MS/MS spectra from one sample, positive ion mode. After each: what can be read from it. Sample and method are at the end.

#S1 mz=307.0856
# top [above 70% of base peak]
307.0855 [C13H15N4O3S+ (precursor)]
# high [30-70%]
124.0870 [C6H10N3+ (loss of C7H5NO3S)] / 204.0439 [C6H10N3O3S+ (loss of C7H5N)]
# mid [10-30%]
123.0792 [C6H9N3+•] / 184.0065 [C7H6NO3S+ (loss of C6H9N3)] / 241.1084 [C13H13N4O+ (loss of H2O2S)]
# low [below 10%]
65.0390 [C5H5+] / 93.0335 [C6H5O+] / 108.0443 [C6H6NO+ (loss of C7H9N3O2S)] / 120.0445 [C7H6NO+ (loss of C6H9N3O2S)] / 122.0713 [C6H8N3+ (loss of C7H7NO3S)] / 125.0906 / 136.0394 [C7H6NO2+ (loss of C6H9N3OS)] / 138.0551 [C7H8NO2+ (loss of C6H7N3OS)] / 148.0506 [C7H6N3O+ (loss of C6H9NO2S)] / 185.0097 / 186.0328 / 205.0470 / 242.1123 / 276.1230
-> Likely Cc1cc(C)nc(NS(=O)(=O)c2ccc(NC=O)cc2)n1 (C13H14N4O3S, [M+H]+). Likely class: Benzene and substituted derivatives. Retention 107 s.
Ranked candidates for C13H14N4O3S [M+H]+: Cc1cc(C)nc(NS(=O)(=O)c2ccc(NC=O)cc2)n1 (73%); none of these (27%)

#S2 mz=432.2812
# top [above 70% of base peak]
89.0598 [C4H9O2+]
# high [30-70%]
133.0860 [C6H13O3+]
# mid [10-30%]
177.1121 [C8H17O4+]
# low [below 10%]
51.9910 / 83.8724 / 85.9571 / 415.2534 [C18H39O10+ (loss of NH3)]
-> Likely Nonaethylene glycol, OCCOCCOCCOCCOCCOCCOCCOCCOCCO (C18H38O10, [M+NH4]+). Likely class: Organooxygen compounds. Retention 113 s.
Ranked candidates for C18H38O10 [M+NH4]+: Nonaethylene glycol, OCCOCCOCCOCCOCCOCCOCCOCCOCCO (87%); none of these (13%)

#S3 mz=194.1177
# top [above 70% of base peak]
194.1177 [C11H16NO2+ (precursor)]
# high [30-70%]
135.0441 [C8H7O2+ (loss of C3H9N)]
# mid [10-30%]
58.0656 [C3H8N+ (loss of C8H8O2)]
# low [below 10%]
59.0496 [C3H7O+ (loss of C8H9NO)] / 89.0598 / 107.0492 [C7H7O+ (loss of C4H9NO)] / 136.0475 / 138.0662
-> Tentatively (4-carboxyphenyl)methyl-trimethylazanium, C[N+](C)(C)Cc1ccc(C(=O)O)cc1 or a related isomer (C11H16NO2, [M]+). Retention 107 s.
Ranked candidates for C11H16NO2 [M]+: (4-carboxyphenyl)methyl-trimethylazanium, C[N+](C)(C)Cc1ccc(C(=O)O)cc1 (39%); (3-carboxyphenyl)methyl-trimethylazanium, C[N+](C)(C)Cc1cccc(C(=O)O)c1 (6%); none of these (55%)

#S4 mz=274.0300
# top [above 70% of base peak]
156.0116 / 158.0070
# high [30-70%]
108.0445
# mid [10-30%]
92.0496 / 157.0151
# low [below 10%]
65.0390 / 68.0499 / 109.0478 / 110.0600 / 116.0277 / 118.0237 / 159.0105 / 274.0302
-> Small ions: 92.0496 C6H6N+, 68.0499 C4H6N+. Formula candidates: C11H13ClNO3S+ (score 0.11, explains 74%). Retention 112 s.

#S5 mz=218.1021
# top [above 70% of base peak]
87.0442 [C4H7O2+ (loss of C5H9NO3)] / 158.0814 [C7H12NO3+ (loss of C2H4O2)]
# high [30-70%]
73.0286 [C3H5O2+ (loss of C6H11NO3)]
# mid [10-30%]
86.0602 [C4H8NO+ (loss of C5H8O4)] / 194.9432
# low [below 10%]
80.9482 / 82.9451 / 88.0467 / 99.0442 [C5H7O2+ (loss of C4H9NO3)] / 105.0336 [C7H5O+ (loss of C2H11NO4)] / 111.0444 [C6H7O2+ (loss of C3H9NO3)] / 116.0707 / 155.0709 / 158.0293 / 159.0844 / 169.0833 / 172.0969 [C8H14NO3+ (loss of CH2O2)] / 178.8439 / 179.0031
-> C9H16NO5+; most likely C9H15NO5 as [M+H]+. No structure assigned. Retention 107 s.

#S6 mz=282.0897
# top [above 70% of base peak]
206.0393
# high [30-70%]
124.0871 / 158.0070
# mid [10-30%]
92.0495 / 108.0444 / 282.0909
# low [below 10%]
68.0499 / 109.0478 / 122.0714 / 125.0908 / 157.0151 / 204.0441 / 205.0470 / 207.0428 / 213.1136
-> Small ions: 92.0495 C6H6N+. Formula candidates: C12H16N3O3S+ (score 0.28, explains 84%). Retention 111 s.

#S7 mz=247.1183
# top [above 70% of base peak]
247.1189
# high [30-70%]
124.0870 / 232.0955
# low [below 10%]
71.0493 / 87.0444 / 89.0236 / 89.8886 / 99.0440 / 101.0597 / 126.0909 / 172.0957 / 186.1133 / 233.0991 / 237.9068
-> Losses from the precursor: C6H10O4 to 101.0597. Small ions: 89.0236 C3H5O3+, 87.0444 C4H7O2+. Formula candidates: C12H15N4O2+ (score 0.19, explains 72%). Retention 102 s.

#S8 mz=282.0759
# top [above 70% of base peak]
282.0757 [C16H12NO4+ (precursor)]
# high [30-70%]
238.0865 [C15H12NO2+ (loss of CO2)]
# low [below 10%]
82.9453 / 83.0498 / 89.0598 / 95.0856 / 97.0650 / 99.0439 / 133.0859 / 135.0801 / 151.0970 / 178.8753 / 210.0558 [C13H8NO2+ (loss of C3H4O2)] / 213.0896 / 239.0897 / 265.1417
-> C16H12NO4+; most likely C16H11NO4 as [M+H]+. No structure assigned. Retention 106 s.

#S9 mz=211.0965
# top [above 70% of base peak]
149.0599 [C9H9O2+ (loss of C2H6O2)]
# high [30-70%]
105.0336 [C7H5O+ (loss of C4H10O3)]
# mid [10-30%]
150.0633
# low [below 10%]
80.9480 / 99.0440 / 106.0373
-> Tentatively 2-(2-Hydroxyethoxy)ethyl benzoate, O=C(OCCOCCO)c1ccccc1 or a related isomer (C11H14O4, [M+H]+). Likely class: Benzene and substituted derivatives. Retention 114 s.
Ranked candidates for C11H14O4 [M+H]+: 2-(2-Hydroxyethoxy)ethyl benzoate, O=C(OCCOCCO)c1ccccc1 (44%); none of these (56%)

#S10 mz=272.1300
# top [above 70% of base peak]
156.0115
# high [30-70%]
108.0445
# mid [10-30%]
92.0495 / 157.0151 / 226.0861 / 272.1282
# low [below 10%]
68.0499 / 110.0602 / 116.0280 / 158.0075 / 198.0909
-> Ion formula probably C16H18NO3+. This scan alone may not settle the call. Retention 109 s.

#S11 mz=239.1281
# top [above 70% of base peak]
87.0442 [C4H7O2+ (loss of C9H12O2)] / 105.0336 [C7H5O+ (loss of C6H14O3)] / 163.0756 [C10H11O2+ (loss of C3H8O2)] / 172.0970
# high [30-70%]
59.0496 [C3H7O+ (loss of C10H12O3)] / 158.0816
# mid [10-30%]
89.0598 [C4H9O2+ (loss of C9H10O2)] / 164.0788
# low [below 10%]
57.0342 / 73.0286 [C3H5O2+ (loss of C10H14O2)] / 81.0700 [C6H9+ (loss of C7H10O4)] / 86.0601 / 95.0493 / 95.0854 / 99.0441 / 106.0371 / 117.0910 [C6H13O2+ (loss of C7H6O2)] / 133.0859 [C6H13O3+ (loss of C7H6O)] / 136.0140 / 149.0601 [C9H9O2+ (loss of C4H10O2)] / 178.0870 / 239.1265 [C13H19O4+ (precursor)]
-> C13H19O4+; most likely C13H18O4 as [M+H]+. No structure assigned. Likely class: Benzene and substituted derivatives. Retention 107 s.

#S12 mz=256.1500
# top [above 70% of base peak]
140.0683 [C5H11NNaO2+ (loss of C6H12O2)]
# mid [10-30%]
84.9597 / 176.9383 / 204.9335 / 232.9286 / 250.9376
# low [below 10%]
57.0706 / 69.0703 [C5H9+ (loss of C6H14NNaO4)] / 74.0968 [C4H12N+ (loss of C7H11NaO4)] / 81.0701 / 109.1013 / 138.1246 / 149.0597 / 158.9281 / 212.1068 / 214.9180 / 222.9448 / 238.0858
-> Ion formula probably C11H23NNaO4+. Another ion of the same compound would help confirm this. Retention 102 s.

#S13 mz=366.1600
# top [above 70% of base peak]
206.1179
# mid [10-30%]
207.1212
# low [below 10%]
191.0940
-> Formula candidates: C15H28NO7S+ (score 0.09, explains 79%). Retention 102 s.

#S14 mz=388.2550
# top [above 70% of base peak]
89.0598 [C4H9O2+]
# high [30-70%]
133.0860 [C6H13O3+]
# mid [10-30%]
177.1119 [C8H17O4+] / 371.2284 [C16H35O9+ (loss of NH3)]
# low [below 10%]
74.0967 / 163.0753 [C10H11O2+]
-> [M+NH4]+ of C16H34O9; best candidate, uncertain: Octaethylene glycol, OCCOCCOCCOCCOCCOCCOCCOCCO. Likely class: Organooxygen compounds. Retention 107 s.
Ranked candidates for C16H34O9 [M+NH4]+: Octaethylene glycol, OCCOCCOCCOCCOCCOCCOCCOCCO (52%); none of these (48%)

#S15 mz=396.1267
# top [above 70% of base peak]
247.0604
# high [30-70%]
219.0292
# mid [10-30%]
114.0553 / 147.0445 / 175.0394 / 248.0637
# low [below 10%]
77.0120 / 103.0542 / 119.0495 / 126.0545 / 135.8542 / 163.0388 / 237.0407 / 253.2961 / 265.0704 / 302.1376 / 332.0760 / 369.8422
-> Small ions: 114.0553 C5H8NO2+, 103.0542 C8H7+. Formula candidates: C18H22NO9+ (score 0.12, explains 80%). Retention 103 s.

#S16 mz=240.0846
# top [above 70% of base peak]
87.0442 [C4H7O2+ (loss of C5H8NNaO3)] / 105.0336 [C7H5O+ (loss of C2H10NNaO4)] / 163.0757 / 172.0969 [C8H14NO3+ (loss of CHNaO2)]
# high [30-70%]
59.0496 [C3H7O+ (loss of C6H8NNaO4)] / 158.0812 [C7H12NO3+ (loss of C2H3NaO2)]
# mid [10-30%]
99.0442 [C5H7O2+ (loss of C4H8NNaO3)] / 240.0849 [C9H15NNaO5+ (precursor)]
# low [below 10%]
73.0286 [C3H5O2+ (loss of C6H10NNaO3)] / 81.0700 [C6H9+ (loss of C3H6NNaO5)] / 86.0604 [C4H8NO+ (loss of C5H7NaO4)] / 89.0597 [C4H9O2+ (loss of C5H6NNaO3)] / 95.0490 [C6H7O+ (loss of C3H8NNaO4)] / 95.0853 [C7H11+ (loss of C2H4NNaO5)] / 121.0656 [C8H9O+ (loss of CH6NNaO4)] / 121.1016 / 123.0807 [C8H11O+ (loss of CH4NNaO4)] / 125.0957 [C8H13O+ (loss of CH2NNaO4)] / 133.0867 [C6H13O3+ (loss of C3H2NNaO2)] / 135.0804 / 164.0789 / 173.1006
-> C9H15NNaO5+; most likely C9H15NO5 as [M+Na]+. No structure assigned. Another ion of the same compound would help confirm this. Retention 115 s.

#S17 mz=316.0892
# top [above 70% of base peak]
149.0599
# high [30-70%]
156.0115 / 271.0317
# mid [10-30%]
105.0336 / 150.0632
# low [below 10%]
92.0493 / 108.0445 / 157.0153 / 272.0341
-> Losses from the precursor: C2H7N to 271.0317. Formula candidates: C16H12F2N3O2+ (score 0.08, explains 84%). Retention 112 s.

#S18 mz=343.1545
# top [above 70% of base peak]
105.0336 [C7H5O+] / 163.0756 [C10H11O2+ (loss of C10H12O3)]
# mid [10-30%]
89.0598 / 133.0863 / 164.0789
# low [below 10%]
106.0369 / 327.1998
-> [M+H]+ of C20H22O5; best candidate, uncertain: Di(propylene glycol) dibenzoate, CC(COCC(C)OC(=O)c1ccccc1)OC(=O)c1ccccc1. Likely class: Benzene and substituted derivatives. Retention 103 s.
Ranked candidates for C20H22O5 [M+H]+: Di(propylene glycol) dibenzoate, CC(COCC(C)OC(=O)c1ccccc1)OC(=O)c1ccccc1 (60%); 2-(2-benzoyloxypropoxy)propyl benzoate, CC(COC(=O)c1ccccc1)OCC(C)OC(=O)c1ccccc1 (11%); 3-(3-benzoyloxypropoxy)propyl benzoate, O=C(OCCCOCCCOC(=O)c1ccccc1)c1ccccc1 (10%); 2-(1-benzoyloxypropan-2-yloxy)propyl benzoate, CC(COC(=O)c1ccccc1)OC(C)COC(=O)c1ccccc1 (9%); none of these (10%)

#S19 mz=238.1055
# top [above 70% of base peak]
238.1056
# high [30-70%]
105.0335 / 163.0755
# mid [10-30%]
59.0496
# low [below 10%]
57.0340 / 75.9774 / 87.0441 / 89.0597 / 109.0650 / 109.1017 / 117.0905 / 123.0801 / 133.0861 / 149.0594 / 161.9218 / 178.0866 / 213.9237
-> Small ions: 89.0597 C4H9O2+, 59.0496 C3H7O+. Retention 101 s.

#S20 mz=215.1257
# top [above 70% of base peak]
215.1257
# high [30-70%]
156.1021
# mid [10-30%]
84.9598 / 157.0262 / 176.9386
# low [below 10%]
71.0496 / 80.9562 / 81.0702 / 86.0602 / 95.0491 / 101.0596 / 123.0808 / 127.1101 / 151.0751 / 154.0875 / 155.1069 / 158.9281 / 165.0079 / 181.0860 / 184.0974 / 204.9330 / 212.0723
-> Unassigned. Retention 103 s.

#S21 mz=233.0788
# top [above 70% of base peak]
87.0442 [C4H7O2+ (loss of C7H7NaO2)] / 233.0787 [C11H14NaO4+ (precursor)]
# high [30-70%]
172.0969
# low [below 10%]
73.0286 [C3H5O2+ (loss of C8H9NaO2)] / 84.9598 / 111.0805 / 158.0813 / 158.9281 / 173.0999 / 176.9384 / 208.9545 / 210.9501
-> Ion formula probably C11H14NaO4+. Another ion of the same compound would help confirm this. Retention 103 s.

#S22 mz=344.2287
# top [above 70% of base peak]
89.0598 [C4H9O2+]
# high [30-70%]
105.0336 [C7H5O+] / 133.0860 [C6H13O3+] / 163.0756 [C10H11O2+ (loss of C4H23NO6)]
# mid [10-30%]
177.1122 [C8H17O4+ (loss of C6H17NO4)] / 327.2017 [C14H31O8+ (loss of NH3)]
# low [below 10%]
90.0630 / 106.0367 / 134.0895 / 164.0791 / 239.1502 / 328.2052
-> Likely heptaethylene glycol, OCCOCCOCCOCCOCCOCCOCCO (C14H30O8, [M+NH4]+). Likely class: Organooxygen compounds. Retention 100 s.
Ranked candidates for C14H30O8 [M+NH4]+: heptaethylene glycol, OCCOCCOCCOCCOCCOCCOCCO (89%); none of these (11%)

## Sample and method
Organism or sample type: Homo sapiens
Acquired on: Q Exactive
Study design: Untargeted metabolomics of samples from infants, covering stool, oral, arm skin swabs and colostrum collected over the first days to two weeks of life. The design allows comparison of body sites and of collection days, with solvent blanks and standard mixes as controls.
This injection: extract: ethanol-water (9:1); run type: standard; method: C18 reverse phase, positive ESI, Q Exactive
